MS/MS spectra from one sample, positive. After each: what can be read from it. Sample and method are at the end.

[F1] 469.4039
m/z 191.181 | ab 100 | label C14H23+ / m/z 409.383 | ab 92 | label C30H49+ (C2H4O2 lost) / m/z 469.404 | ab 75 | label precursor / m/z 219.214 | ab 52 / m/z 205.198 | ab 29 / m/z 410.384 | ab 28 / m/z 149.134 | ab 28 | label C11H17+ / m/z 217.197 | ab 26 | label C16H25+ / m/z 163.150 | ab 25 / m/z 189.165 | ab 22 | label C14H21+
What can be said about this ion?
Likely formula C32H52O2 ([M+H]+, ion C32H53O2+). Likely class: Prenol lipids. (p = 0.74). Eluted at 15.4 min.
Possible structures for C32H52O2 [M+H]+ (probability): beta-amyrin acetate, CC(=O)OC1CCC2(C)C(CCC3(C)C2CC=C2C4CC(C)(C)CCC4(C)CCC23C)C1(C)C 0.05 | CC(=O)OC1CCC2(C)C(CCC3(C)C2CC=C2C4C(C)C(C)CCC4(C)CCC23C)C1(C)C 0.05 | not listed 0.90

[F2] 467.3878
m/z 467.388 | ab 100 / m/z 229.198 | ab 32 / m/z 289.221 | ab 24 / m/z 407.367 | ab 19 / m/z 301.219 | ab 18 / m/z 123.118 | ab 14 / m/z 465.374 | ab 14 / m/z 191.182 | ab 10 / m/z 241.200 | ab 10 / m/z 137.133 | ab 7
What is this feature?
Ion formula C32H51O2+; adduct and structure open. Eluted at 15.7 min.

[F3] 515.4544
m/z 439.394 | ab 100 | label C31H51O+ (C2H8N2O lost) / m/z 421.382 | ab 66 / m/z 203.181 | ab 32 | label C15H23+ / m/z 381.350 | ab 29 / m/z 123.117 | ab 25 | label C9H15+ / m/z 440.400 | ab 24 / m/z 231.214 | ab 20 / m/z 161.131 | ab 19 | label C12H17+ / m/z 233.225 | ab 19 | label C17H29+ / m/z 217.196 | ab 19 | label C16H25+
What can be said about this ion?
Best ion formula, uncertain: C33H59N2O2+. This ion alone may not settle the call. (p = 0.87). Eluted at 15.7 min.

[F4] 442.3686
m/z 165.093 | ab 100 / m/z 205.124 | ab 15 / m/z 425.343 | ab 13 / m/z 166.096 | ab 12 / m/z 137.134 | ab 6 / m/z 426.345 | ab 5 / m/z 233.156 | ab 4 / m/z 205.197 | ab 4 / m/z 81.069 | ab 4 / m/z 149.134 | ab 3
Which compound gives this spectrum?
Ion formula C29H48NO2+; adduct and structure open. This ion alone may not settle the call. Much of the strong signal is not assigned to this ion. Eluted at 15.8 min.

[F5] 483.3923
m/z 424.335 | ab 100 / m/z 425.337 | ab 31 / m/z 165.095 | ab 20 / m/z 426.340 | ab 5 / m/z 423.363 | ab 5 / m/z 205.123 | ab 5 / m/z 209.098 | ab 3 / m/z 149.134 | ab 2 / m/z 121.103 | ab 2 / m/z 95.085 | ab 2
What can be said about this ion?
Ranked ion formulas (unconfirmed): C31H51N2O2+ 0.34. Eluted at 15.8 min.

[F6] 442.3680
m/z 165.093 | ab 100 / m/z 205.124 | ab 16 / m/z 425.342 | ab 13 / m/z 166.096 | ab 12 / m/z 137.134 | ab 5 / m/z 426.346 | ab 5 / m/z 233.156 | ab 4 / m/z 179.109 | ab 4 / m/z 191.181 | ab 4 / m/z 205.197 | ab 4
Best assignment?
Ion formula C29H48NO2+; adduct and structure open. This ion alone may not settle the call. Much of the strong signal is not assigned to this ion. Eluted at 15.8 min.

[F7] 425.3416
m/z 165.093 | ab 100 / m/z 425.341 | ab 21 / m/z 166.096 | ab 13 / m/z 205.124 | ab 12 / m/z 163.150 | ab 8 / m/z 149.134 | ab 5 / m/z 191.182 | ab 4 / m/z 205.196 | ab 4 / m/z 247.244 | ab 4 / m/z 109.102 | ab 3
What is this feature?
Best ion formula, uncertain: C29H45O2+. This ion alone may not settle the call. Much of the strong signal is not assigned to this ion. Eluted at 15.8 min.

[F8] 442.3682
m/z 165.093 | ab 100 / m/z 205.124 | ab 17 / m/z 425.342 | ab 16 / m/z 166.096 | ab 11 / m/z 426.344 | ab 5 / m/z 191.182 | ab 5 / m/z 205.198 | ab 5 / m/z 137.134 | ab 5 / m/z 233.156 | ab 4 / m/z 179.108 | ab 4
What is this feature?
Best ion formula, uncertain: C29H48NO2+. This ion alone may not settle the call. Much of the strong signal is not assigned to this ion. Eluted at 15.8 min.

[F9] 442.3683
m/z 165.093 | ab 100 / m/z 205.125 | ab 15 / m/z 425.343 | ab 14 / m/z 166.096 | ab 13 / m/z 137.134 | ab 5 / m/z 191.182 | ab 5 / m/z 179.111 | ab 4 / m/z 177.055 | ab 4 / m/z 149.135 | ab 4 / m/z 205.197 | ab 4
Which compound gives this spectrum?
Best ion formula, uncertain: C29H48NO2+. This ion alone may not settle the call. Much of the strong signal is not assigned to this ion. Eluted at 15.8 min.

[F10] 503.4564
m/z 425.379 | ab 100 | label C30H49O+ (C2H10N2O lost) / m/z 407.367 | ab 40 / m/z 408.375 | ab 25 / m/z 426.383 | ab 24 / m/z 489.415 | ab 23 / m/z 191.182 | ab 21 / m/z 205.196 | ab 15 | label C15H25+ / m/z 441.296 | ab 15 / m/z 88.079 | ab 15 / m/z 467.388 | ab 14
Identity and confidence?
Best ion formula, uncertain: C32H59N2O2+. This ion alone may not settle the call. (p = 0.79). Eluted at 15.9 min.

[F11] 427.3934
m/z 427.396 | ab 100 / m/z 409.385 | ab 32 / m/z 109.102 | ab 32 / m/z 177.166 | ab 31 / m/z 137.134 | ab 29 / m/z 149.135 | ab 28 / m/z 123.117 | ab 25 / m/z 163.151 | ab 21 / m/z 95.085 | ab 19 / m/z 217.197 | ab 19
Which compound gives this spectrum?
Likely formula C30H50O ([M+H]+, ion C30H51O+). Eluted at 15.9 min.

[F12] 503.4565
m/z 425.376 | ab 100 | label C30H49O+ (C2H10N2O lost) / m/z 407.366 | ab 38 / m/z 426.380 | ab 36 / m/z 424.369 | ab 28 / m/z 489.417 | ab 20 / m/z 311.239 | ab 20 / m/z 205.195 | ab 20 | label C15H25+ / m/z 191.179 | ab 18 | label C14H23+ / m/z 149.133 | ab 16 | label C11H17+ / m/z 215.183 | ab 16
What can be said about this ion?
Best ion formula, uncertain: C32H59N2O2+. This ion alone may not settle the call. (p = 0.58). Eluted at 15.9 min.

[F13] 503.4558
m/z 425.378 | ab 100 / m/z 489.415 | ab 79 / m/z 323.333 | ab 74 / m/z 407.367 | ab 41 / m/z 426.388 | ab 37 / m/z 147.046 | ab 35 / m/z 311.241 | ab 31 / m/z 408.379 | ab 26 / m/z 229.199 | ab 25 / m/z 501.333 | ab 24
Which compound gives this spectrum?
Unknown. Eluted at 15.9 min.

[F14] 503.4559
m/z 425.378 | ab 100 | label C30H49O+ (C2H10N2O lost) / m/z 489.413 | ab 77 / m/z 323.332 | ab 65 | label C22H43O+ / m/z 147.047 | ab 46 / m/z 407.367 | ab 39 / m/z 311.239 | ab 35 / m/z 173.100 | ab 34 / m/z 467.383 | ab 32 / m/z 324.339 | ab 25 / m/z 88.076 | ab 21 | label C4H10NO+
Identity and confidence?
Best ion formula, uncertain: C32H59N2O2+. This ion alone may not settle the call. (p = 0.51). Eluted at 15.9 min.

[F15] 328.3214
m/z 247.242 | ab 100 | label C18H31+ (C2H11NO2 lost) / m/z 311.295 | ab 76 | label C20H39O2+ (NH3 lost) / m/z 265.253 | ab 74 | label C18H33O+ (C2H9NO lost) / m/z 149.137 | ab 23 / m/z 312.296 | ab 23 / m/z 111.118 | ab 20 | label C8H15+ / m/z 248.246 | ab 19 / m/z 163.151 | ab 18 / m/z 177.162 | ab 17 | label C13H21+ / m/z 97.064 | ab 16 | label C6H9O+
Annotation?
A weak lead: FA 18:1 ethyl ester, C20H38O2, [M+NH4]+. (p = 0.68). Eluted at 15.9 min.

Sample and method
MS platform: Maxis II q-TOF
Preparation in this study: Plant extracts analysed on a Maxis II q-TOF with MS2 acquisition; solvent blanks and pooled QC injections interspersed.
Run type: pooled QC
Project: Various plant parts
Keywords: Euphorbia, LC-MS
Repository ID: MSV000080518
